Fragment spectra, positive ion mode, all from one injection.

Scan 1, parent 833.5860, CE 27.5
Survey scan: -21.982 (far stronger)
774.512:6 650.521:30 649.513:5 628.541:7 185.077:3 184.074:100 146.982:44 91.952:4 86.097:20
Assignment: The ion is C46H84NNaO8P+. Likely class: Glycerophospholipids. The selected precursor is its M+1 isotope peak. Eluted at 9.8 min.

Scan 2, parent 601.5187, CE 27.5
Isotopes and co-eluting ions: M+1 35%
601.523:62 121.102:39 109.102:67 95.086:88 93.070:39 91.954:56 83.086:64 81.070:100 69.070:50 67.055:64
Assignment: C39H69O4+; most likely C39H70O5 as [M+H-H2O]+. No structure assigned. Eluted at 9.8 min.
Fragment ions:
  m/z 67.055 C5H7+
  m/z 69.070 C5H9+
  m/z 81.070 C6H9+
  m/z 83.086 C6H11+
  m/z 93.070 C7H9+
  m/z 95.086 C7H11+
  m/z 109.102 C8H13+
  m/z 121.102 C9H13+
  m/z 601.523 C39H69O4+ precursor

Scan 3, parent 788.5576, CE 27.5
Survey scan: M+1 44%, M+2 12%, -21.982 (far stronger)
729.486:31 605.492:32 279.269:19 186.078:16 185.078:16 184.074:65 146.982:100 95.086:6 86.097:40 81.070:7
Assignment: Probably PC O-36:5, C44H80NO7P, as [M+Na]+. Eluted at 9.8 min.
Fragment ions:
  m/z 81.070 C6H9+
  m/z 86.097 C5H12N+
  m/z 95.086 C7H11+
  m/z 146.982 C2H5NaO4P+
  m/z 729.486 C41H71NaO7P+ loss of C3H9N

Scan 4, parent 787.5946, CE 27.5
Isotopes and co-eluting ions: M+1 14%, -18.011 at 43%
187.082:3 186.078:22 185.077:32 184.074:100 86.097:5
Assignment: Best ion formula, uncertain: C43H84N2O8P+. This ion alone may not settle the call. Eluted at 9.8 min.
Fragment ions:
  m/z 86.097 C5H12N+
  m/z 184.074 C5H15NO4P+

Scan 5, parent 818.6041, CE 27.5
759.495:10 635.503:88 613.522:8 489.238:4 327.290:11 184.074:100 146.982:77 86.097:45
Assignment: Probably PC O-40:7, C48H84NO7P, as [M+H]+. The spectrum may be mixed. Eluted at 9.8 min.
Fragment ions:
  m/z 86.097 C5H12N+
  m/z 184.074 C5H15NO4P+
  m/z 327.290 C20H39O3+
  m/z 613.522 C40H69O4+

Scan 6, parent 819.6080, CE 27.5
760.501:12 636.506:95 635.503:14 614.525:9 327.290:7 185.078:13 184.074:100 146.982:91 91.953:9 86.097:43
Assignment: Probably PC O-40:7, C48H84NO7P, as [M+H]+. The selected precursor is its M+1 isotope peak. The spectrum may be mixed. Eluted at 9.8 min.

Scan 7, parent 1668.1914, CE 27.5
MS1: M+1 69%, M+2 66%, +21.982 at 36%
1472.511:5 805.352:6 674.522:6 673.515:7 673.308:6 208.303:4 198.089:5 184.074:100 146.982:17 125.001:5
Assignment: A weak lead: PC 40:6, C48H84NO8P, [2M+H]+. This ion alone may not settle the call. Eluted at 9.9 min.
Fragment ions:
  m/z 125.001 C2H6O4P+
  m/z 184.074 C5H15NO4P+
  m/z 198.089 C6H17NO4P+

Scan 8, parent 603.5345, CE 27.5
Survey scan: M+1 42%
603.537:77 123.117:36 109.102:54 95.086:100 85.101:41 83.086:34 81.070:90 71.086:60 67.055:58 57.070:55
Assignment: C39H71O4+; most likely C39H72O5 as [M+H-H2O]+. No structure assigned. Eluted at 9.9 min.
Fragment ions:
  m/z 57.070 C4H9+
  m/z 67.055 C5H7+
  m/z 71.086 C5H11+
  m/z 81.070 C6H9+
  m/z 83.086 C6H11+
  m/z 85.101 C6H13+
  m/z 95.086 C7H11+
  m/z 109.102 C8H13+
  m/z 123.117 C9H15+
  m/z 603.537 C39H71O4+ precursor

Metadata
Organism or sample type: Mus musculus
MS platform: Thermo Q Exactive Orbitrap
Study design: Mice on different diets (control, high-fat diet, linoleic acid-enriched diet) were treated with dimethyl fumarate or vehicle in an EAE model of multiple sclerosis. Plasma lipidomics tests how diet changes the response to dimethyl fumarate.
Treatment: vehicle
Material: blood plasma
Medium: high-fat diet
Sample metadata: sample source: Plasma; diet: HFD
Dataset: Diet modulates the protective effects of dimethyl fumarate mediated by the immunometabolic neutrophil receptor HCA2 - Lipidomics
